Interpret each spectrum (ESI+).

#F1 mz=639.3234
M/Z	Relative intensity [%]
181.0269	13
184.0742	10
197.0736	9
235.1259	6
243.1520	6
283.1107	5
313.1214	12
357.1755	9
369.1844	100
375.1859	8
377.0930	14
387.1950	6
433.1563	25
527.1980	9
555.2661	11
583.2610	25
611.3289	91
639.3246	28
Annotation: Neutral losses: CO to 611.3289, C4H8 to 583.2610. Tentative formulas, best first: C33H53O8P2+ (score 0.47, explains 100%). Eluted at 7.4 min.

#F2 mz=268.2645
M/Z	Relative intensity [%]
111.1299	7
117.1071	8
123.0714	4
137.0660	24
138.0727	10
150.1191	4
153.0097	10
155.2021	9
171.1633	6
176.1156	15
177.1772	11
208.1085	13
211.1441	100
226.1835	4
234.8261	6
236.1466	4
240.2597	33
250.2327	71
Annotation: Best ion formula, uncertain: C17H34NO+. This scan alone may not settle the call. Much of the strong signal is not assigned to this ion. Eluted at 7.4 min.

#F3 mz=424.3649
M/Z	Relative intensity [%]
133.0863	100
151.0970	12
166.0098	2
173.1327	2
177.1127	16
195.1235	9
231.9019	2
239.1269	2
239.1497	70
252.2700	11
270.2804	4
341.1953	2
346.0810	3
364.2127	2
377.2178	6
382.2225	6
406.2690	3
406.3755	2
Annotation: [M+NH4]+ of C22H46O6; probably Laureth-5, CCCCCCCCCCCCOCCOCCOCCOCCOCCO or a near isomer. Class: Organooxygen compounds. (p = 0.76). Eluted at 7.5 min.
Possible structures for C22H46O6 [M+NH4]+ (probability): Laureth-5, CCCCCCCCCCCCOCCOCCOCCOCCOCCO (0.42) | CCCCCCCCCCC(C)OCCOCCOCCOCCOCCO (0.17) | CCCCCCCCCC(CC)OCCOCCOCCOCCOCCO (0.04) | CCCCCCCC(CCCC)OCCOCCOCCOCCOCCO (0.03) | other (0.34)
Peak assignments: 151.0970 = C6H15O4+ | 195.1235 = C8H19O5+ | 239.1497 = C10H23O6+

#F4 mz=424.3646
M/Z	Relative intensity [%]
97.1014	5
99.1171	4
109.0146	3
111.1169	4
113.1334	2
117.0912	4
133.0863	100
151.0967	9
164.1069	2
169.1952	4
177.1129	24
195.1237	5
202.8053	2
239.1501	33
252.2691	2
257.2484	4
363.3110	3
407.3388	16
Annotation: [M+NH4]+ of C22H46O6; probably Laureth-5, CCCCCCCCCCCCOCCOCCOCCOCCOCCO or a near isomer. Class: Organooxygen compounds. (p = 0.76). Eluted at 7.7 min.
Possible structures for C22H46O6 [M+NH4]+ (probability): Laureth-5, CCCCCCCCCCCCOCCOCCOCCOCCOCCO (0.76) | other (0.24)
Peak assignments: 97.1014 = C7H13+ | 99.1171 = C7H15+ | 111.1169 = C8H15+ | 117.0912 = C6H13O2+ | 151.0967 = C6H15O4+ | 195.1237 = C8H19O5+ | 239.1501 = C10H23O6+ | 407.3388 = C22H47O6+ loss of NH3

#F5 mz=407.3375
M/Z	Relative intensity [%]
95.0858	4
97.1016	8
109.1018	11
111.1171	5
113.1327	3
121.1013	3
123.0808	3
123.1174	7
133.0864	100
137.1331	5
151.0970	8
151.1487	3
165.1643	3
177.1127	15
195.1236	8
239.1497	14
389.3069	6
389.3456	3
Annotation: Ion C22H47O6+, likely [M+H]+ of C22H46O6; structure open. (p = 0.94). Eluted at 7.7 min.
Possible structures for C22H46O6 [M+H]+ (probability): Laureth-5, CCCCCCCCCCCCOCCOCCOCCOCCOCCO (0.30) | CCCCCCCCC(C)CCOCCOCCOCCOCCOCCO (0.03) | other (0.67)
Peak assignments: 97.1016 = C7H13+ | 109.1018 = C8H13+ | 111.1171 = C8H15+ | 123.1174 = C9H15+ | 137.1331 = C10H17+ | 151.0970 = C6H15O4+ | 195.1236 = C8H19O5+ | 239.1497 = C10H23O6+

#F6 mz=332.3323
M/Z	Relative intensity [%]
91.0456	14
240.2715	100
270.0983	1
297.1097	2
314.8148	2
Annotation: The ion is C23H42N+. Much of the strong signal is not assigned to this ion. Eluted at 7.8 min.

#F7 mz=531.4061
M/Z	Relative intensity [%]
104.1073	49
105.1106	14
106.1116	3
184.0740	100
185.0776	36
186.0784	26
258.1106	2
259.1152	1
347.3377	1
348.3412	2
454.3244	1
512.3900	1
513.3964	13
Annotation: Neutral losses: H2O to 513.3964. By mass alone: 104.1073 C5H14NO+. Possible markers: 104.1073 (choline). Eluted at 7.9 min.

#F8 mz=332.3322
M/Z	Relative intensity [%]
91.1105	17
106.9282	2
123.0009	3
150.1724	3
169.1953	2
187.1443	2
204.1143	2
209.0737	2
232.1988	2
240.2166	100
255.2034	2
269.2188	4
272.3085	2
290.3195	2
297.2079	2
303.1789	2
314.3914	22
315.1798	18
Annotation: The ion is C23H42N+. This scan alone may not settle the call. Much of the strong signal is not assigned to this ion. Eluted at 8.0 min.

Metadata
Sample origin: Homo sapiens
Acquired on: LTQ Orbitrap Velos
Material: cells
Strain: HEK293T-ACE2
Treatment: SARS-CoV-2 infection (USA-WA1/2020)
Time: 24 h
Title: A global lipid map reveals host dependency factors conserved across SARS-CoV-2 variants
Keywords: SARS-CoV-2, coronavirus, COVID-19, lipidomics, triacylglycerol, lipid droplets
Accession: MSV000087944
